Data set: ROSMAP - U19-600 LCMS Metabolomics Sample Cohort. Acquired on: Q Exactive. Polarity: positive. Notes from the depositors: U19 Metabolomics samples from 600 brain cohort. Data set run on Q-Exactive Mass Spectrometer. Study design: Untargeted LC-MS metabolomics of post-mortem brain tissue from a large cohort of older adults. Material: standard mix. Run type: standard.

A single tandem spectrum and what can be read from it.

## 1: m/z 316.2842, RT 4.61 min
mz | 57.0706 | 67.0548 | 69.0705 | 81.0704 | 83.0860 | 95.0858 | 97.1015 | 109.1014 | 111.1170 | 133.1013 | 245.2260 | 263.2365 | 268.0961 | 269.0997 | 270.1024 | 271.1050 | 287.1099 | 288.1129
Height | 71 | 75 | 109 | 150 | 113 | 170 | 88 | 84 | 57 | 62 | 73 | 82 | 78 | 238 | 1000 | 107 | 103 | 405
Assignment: Likely formula C18H34O3 ([M+NH4]+, ion C18H38NO3+). Some main peaks are unassigned, so the spectrum may be mixed.
